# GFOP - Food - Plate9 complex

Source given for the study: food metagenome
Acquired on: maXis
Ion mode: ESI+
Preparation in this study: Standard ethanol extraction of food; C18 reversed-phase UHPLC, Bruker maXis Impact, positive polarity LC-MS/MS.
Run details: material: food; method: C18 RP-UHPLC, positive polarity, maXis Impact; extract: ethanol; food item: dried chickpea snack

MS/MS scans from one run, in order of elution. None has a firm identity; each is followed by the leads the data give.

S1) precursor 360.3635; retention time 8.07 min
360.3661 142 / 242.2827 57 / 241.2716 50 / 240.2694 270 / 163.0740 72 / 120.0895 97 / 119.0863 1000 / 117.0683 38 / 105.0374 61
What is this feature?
Tentatively (4-ethylphenyl)methyl-dimethyl-tetradecylazanium, CCCCCCCCCCCCCC[N+](C)(C)Cc1ccc(CC)cc1 or a related isomer (C25H46N, [M]+). Class: Benzene and substituted derivatives.
Peak formulas, by exact mass: 360.3661: precursor; 240.2694: C16H34N+; 119.0863: C9H11+
Ranked candidates for C25H46N [M]+: (4-ethylphenyl)methyl-dimethyl-tetradecylazanium, CCCCCCCCCCCCCC[N+](C)(C)Cc1ccc(CC)cc1 (0.60); none of these (0.40)

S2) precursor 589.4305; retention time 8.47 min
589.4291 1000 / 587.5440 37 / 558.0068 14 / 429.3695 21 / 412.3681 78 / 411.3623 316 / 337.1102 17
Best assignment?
C30H62NaO9+; most likely C30H62O9 as [M+Na]+. No structure assigned. Another ion of the same compound would help confirm this.

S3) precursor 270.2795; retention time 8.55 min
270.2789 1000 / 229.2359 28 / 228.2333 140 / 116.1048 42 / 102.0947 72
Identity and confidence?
Best ion formula, uncertain: C17H36NO+. The call may need more than this one scan.

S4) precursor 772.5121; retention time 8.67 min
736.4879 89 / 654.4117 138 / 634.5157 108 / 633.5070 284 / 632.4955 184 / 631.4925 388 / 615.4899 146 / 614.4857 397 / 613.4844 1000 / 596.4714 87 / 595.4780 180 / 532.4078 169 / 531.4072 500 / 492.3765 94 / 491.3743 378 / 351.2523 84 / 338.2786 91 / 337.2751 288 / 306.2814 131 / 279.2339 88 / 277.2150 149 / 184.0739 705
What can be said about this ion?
Best ion formula, uncertain: C41H75NO10P+.
Peak formulas, by exact mass: 634.5157: C39H70O6+•; 631.4925: C39H67O6+; 596.4714: C38H62NO4+; 531.4072: C33H55O5+; 491.3743: C30H51O5+; 337.2751: C21H37O3+; 306.2814: C20H36NO+; 279.2339: C18H31O2+; 184.0739: C5H15NO4P+

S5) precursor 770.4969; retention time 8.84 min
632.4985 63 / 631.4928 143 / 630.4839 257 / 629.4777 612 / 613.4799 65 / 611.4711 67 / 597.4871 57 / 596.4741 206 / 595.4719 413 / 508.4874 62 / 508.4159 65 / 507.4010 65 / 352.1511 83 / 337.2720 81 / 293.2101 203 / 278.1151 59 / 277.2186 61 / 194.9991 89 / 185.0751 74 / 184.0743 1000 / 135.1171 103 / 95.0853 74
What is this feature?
Best ion formula, uncertain: C41H73NO10P+.
Peak formulas, by exact mass: 631.4928: C39H67O6+; 611.4711: C39H63O5+; 278.1151: C11H21NO5P+; 184.0743: C5H15NO4P+; 135.1171: C10H15+; 95.0853: C7H11+

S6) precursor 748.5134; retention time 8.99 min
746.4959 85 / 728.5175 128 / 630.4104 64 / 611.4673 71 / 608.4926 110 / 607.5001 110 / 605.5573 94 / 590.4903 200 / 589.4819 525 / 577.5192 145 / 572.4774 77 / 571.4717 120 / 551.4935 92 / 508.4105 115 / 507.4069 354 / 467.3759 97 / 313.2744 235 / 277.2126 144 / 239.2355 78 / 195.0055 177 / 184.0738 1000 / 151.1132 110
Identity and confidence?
Best ion formula, uncertain: C39H75NO10P+.
Peak formulas, by exact mass: 611.4673: C32H68O8P+; 608.4926: C36H66NO6+; 590.4903: C33H69NO5P+; 589.4819: C37H65O5+; 577.5192: C37H69O4+; 571.4717: C37H63O4+; 507.4069: C31H55O5+; 467.3759: C28H51O5+; 313.2744: C19H37O3+; 195.0055: C5H8O6P+; 184.0738: C5H15NO4P+; 151.1132: C10H15O+

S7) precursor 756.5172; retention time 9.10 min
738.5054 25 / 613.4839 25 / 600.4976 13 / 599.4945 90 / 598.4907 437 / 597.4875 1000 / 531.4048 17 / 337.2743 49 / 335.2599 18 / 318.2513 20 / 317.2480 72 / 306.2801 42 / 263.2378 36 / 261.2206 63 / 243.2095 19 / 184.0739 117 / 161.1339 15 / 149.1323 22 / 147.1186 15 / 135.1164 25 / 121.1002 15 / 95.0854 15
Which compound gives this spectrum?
Tentatively the lipid PE 36:4;O (C41H74NO9P, [M+H]+).
Peak formulas, by exact mass: 337.2743: C21H37O3+; 317.2480: C21H33O2+; 306.2801: C20H36NO+; 184.0739: C5H15NO4P+

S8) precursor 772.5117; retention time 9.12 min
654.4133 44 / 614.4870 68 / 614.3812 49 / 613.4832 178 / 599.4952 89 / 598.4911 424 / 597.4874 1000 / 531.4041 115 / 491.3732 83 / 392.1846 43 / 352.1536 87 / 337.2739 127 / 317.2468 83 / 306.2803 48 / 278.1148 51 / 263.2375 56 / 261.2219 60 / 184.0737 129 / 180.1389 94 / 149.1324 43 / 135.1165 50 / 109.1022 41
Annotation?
Probably PS 35:3, C41H74NO10P, as [M+H]+.
Peak formulas, by exact mass: 654.4133: C35H61NO8P+; 614.3812: C32H57NO8P+; 531.4041: C33H55O5+; 491.3732: C30H51O5+; 392.1846: C17H31NO7P+; 352.1536: C14H27NO7P+; 337.2739: C21H37O3+; 306.2803: C20H36NO+; 278.1148: C11H21NO5P+; 263.2375: C18H31O+; 261.2219: C18H29O+; 184.0737: C5H15NO4P+; 180.1389: C11H18NO+; 149.1324: C11H17+; 135.1165: C10H15+; 109.1022: C8H13+

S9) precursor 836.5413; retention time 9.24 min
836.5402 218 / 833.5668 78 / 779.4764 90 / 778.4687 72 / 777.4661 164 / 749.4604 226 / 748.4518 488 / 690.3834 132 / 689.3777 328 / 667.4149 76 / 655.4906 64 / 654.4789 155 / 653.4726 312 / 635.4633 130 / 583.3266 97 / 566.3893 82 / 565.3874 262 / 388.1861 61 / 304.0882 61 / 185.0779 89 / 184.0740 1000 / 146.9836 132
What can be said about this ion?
Best ion formula, uncertain: C44H80NNaO10P+. Class: Glycerophospholipids.
Peak formulas, by exact mass: 836.5402: precursor; 749.4604: C39H69NNaO9P+•; 748.4518: C39H68NNaO9P+; 653.4726: C41H66O4P+; 388.1861: C16H32NNaO6P+

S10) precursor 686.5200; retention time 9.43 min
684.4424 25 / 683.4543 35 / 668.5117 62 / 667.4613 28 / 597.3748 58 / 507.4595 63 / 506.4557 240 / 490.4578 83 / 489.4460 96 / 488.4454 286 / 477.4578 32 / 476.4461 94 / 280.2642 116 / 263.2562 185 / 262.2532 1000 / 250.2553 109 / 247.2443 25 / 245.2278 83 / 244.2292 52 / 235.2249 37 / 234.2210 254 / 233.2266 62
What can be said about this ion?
Tentatively the lipid HexCer 32:2;O3 (C38H71NO9, [M+H]+).
Peak formulas, by exact mass: 668.5117: C38H70NO8+; 476.4461: C31H58NO2+; 280.2642: C18H34NO+; 262.2532: C18H32N+; 245.2278: C18H29+; 244.2292: C14H30NO2+; 233.2266: C17H29+

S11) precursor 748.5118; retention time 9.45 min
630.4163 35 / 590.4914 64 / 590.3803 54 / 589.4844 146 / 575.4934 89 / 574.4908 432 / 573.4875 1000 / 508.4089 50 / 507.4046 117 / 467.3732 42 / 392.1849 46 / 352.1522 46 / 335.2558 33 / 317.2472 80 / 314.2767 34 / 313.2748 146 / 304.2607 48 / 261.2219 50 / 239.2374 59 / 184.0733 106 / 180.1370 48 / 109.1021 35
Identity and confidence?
C39H75NO10P+; most likely C39H74NO10P as [M+H]+. No structure assigned. Class: Glycerophospholipids.
Peak formulas, by exact mass: 590.4914: C33H69NO5P+; 589.4844: C37H65O5+; 573.4875: C37H65O4+; 507.4046: C31H55O5+; 467.3732: C28H51O5+; 392.1849: C17H31NO7P+; 352.1522: C14H27NO7P+; 317.2472: C21H33O2+; 313.2748: C19H37O3+; 261.2219: C18H29O+; 239.2374: C16H31O+; 184.0733: C5H15NO4P+

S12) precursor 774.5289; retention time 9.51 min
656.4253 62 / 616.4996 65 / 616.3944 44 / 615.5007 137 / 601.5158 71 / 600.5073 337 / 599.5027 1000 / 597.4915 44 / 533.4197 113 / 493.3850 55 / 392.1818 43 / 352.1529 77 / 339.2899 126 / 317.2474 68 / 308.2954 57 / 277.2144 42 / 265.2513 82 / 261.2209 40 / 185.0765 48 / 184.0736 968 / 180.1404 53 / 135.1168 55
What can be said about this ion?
C41H77NO10P+; most likely C41H76NO10P as [M+H]+. No structure assigned. Class: Glycerophospholipids.
Peak formulas, by exact mass: 615.5007: C39H67O5+; 599.5027: C39H67O4+; 597.4915: C39H65O4+; 533.4197: C33H57O5+; 352.1529: C14H27NO7P+; 339.2899: C21H39O3+; 317.2474: C21H33O2+; 308.2954: C20H38NO+; 184.0736: C5H15NO4P+; 135.1168: C10H15+

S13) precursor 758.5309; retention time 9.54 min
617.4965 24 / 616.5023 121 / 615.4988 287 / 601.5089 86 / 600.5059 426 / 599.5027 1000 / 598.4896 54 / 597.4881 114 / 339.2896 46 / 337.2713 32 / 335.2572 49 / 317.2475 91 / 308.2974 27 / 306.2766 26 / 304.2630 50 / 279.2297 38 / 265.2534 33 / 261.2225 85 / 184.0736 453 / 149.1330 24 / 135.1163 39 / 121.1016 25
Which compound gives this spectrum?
Best ion formula, uncertain: C41H77NO9P+.
Peak formulas, by exact mass: 615.4988: C39H67O5+; 599.5027: C39H67O4+; 339.2896: C21H39O3+; 317.2475: C21H33O2+; 304.2630: C20H34NO+; 261.2225: C18H29O+; 184.0736: C5H15NO4P+

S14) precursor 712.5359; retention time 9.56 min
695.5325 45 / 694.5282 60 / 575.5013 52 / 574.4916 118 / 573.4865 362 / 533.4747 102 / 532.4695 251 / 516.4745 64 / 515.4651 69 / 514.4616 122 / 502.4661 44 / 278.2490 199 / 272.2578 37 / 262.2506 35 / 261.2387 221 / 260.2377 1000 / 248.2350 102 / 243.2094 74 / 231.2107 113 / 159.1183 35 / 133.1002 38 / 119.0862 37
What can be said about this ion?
Tentatively the lipid HexCer 34:3;O3 (C40H73NO9, [M+H]+).
Peak formulas, by exact mass: 694.5282: C40H72NO8+; 515.4651: C38H59+; 514.4616: C34H60NO2+; 502.4661: C33H60NO2+; 278.2490: C18H32NO+; 260.2377: C18H30N+; 231.2107: C17H27+

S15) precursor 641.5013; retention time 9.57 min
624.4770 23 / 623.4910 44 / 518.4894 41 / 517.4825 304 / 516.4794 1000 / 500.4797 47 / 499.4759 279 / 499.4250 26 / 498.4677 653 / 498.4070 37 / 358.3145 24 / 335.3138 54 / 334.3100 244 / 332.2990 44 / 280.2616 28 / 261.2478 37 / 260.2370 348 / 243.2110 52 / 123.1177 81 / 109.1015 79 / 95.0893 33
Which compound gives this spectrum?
By mass alone: 123.1177 C9H15+, 109.1015 C8H13+.

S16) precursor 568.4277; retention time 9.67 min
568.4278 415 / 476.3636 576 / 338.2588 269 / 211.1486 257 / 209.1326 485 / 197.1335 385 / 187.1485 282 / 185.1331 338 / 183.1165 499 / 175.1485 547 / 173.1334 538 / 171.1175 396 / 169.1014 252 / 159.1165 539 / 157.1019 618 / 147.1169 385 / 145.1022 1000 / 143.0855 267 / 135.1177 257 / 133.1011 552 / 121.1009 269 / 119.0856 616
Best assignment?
By mass alone: 173.1334 C13H17+, 171.1175 C13H15+, 169.1014 C13H13+, 159.1165 C12H15+, 157.1019 C12H13+, 147.1169 C11H15+, 145.1022 C11H13+, 143.0855 C11H11+, 135.1177 C10H15+, 133.1011 C10H13+, 121.1009 C9H13+, 119.0856 C9H11+.

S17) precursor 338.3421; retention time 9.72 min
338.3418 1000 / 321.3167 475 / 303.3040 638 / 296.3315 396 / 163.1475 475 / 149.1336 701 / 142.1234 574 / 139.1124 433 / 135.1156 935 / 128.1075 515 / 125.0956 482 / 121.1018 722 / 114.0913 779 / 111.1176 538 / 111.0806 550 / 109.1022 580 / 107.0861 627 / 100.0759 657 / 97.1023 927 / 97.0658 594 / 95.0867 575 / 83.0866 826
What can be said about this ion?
Composition C22H44NO+; not identified further. Class: Fatty Acyls.
Peak formulas, by exact mass: 338.3418: precursor; 321.3167: C22H41O+; 296.3315: C20H42N+; 149.1336: C11H17+; 142.1234: C8H16NO+; 139.1124: C9H15O+; 128.1075: C7H14NO+; 125.0956: C8H13O+; 121.1018: C9H13+; 114.0913: C6H12NO+; 111.1176: C8H15+; 111.0806: C7H11O+; 109.1022: C8H13+; 107.0861: C8H11+; 100.0759: C5H10NO+; 97.1023: C7H13+; 97.0658: C6H9O+; 95.0867: C7H11+; 83.0866: C6H11+

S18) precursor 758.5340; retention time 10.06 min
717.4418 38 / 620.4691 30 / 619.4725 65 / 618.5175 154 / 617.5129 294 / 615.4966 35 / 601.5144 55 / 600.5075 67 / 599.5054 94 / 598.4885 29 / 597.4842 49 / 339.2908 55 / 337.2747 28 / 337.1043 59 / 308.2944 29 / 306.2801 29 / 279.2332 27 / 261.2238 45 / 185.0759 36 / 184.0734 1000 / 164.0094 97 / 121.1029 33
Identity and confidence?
Best ion formula, uncertain: C41H77NO9P+. Class: Glycerophospholipids.
Peak formulas, by exact mass: 619.4725: C34H68O7P+; 618.5175: C39H71O3P+•; 617.5129: C39H69O5+; 599.5054: C39H67O4+; 339.2908: C21H39O3+; 337.1043: C13H22O8P+; 184.0734: C5H15NO4P+

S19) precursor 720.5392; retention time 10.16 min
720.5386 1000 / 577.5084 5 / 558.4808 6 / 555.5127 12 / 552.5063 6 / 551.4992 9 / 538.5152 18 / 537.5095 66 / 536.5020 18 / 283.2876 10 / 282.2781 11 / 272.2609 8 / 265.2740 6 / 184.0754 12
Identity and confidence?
Composition C40H75NNaO8+; not identified further. Another ion of the same compound would help confirm this.

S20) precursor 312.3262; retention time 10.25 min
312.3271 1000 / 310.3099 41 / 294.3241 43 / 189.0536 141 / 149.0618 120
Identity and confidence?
Best ion formula, uncertain: C20H42NO+.

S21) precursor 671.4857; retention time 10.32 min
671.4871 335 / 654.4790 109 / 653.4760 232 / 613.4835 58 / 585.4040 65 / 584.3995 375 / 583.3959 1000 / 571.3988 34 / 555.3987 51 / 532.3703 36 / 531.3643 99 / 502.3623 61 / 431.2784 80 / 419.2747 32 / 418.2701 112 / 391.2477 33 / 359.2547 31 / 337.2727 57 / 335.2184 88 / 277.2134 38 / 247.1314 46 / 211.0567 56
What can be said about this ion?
Best ion formula, uncertain: C39H68NaO7+.
Peak formulas, by exact mass: 671.4871: precursor; 653.4760: C39H66NaO6+; 583.3959: C34H56NaO6+; 431.2784: C24H40NaO5+; 418.2701: C23H39NaO5+•; 337.2727: C19H38NaO3+; 247.1314: C13H20NaO3+

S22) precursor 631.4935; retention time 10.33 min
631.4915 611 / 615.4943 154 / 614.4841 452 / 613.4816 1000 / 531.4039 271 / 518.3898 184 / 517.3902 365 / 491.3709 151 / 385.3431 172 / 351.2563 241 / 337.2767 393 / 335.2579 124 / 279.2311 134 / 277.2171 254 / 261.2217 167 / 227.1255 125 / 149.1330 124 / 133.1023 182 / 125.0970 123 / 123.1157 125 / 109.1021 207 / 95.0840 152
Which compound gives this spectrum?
Best ion formula, uncertain: C39H67O6+.
Peak formulas, by exact mass: 631.4915: precursor; 613.4816: C39H65O5+; 531.4039: C33H55O5+; 517.3902: C32H53O5+; 335.2579: C21H35O3+; 277.2171: C18H29O2+; 261.2217: C18H29O+; 149.1330: C11H17+; 133.1023: C10H13+; 125.0970: C8H13O+; 109.1021: C8H13+
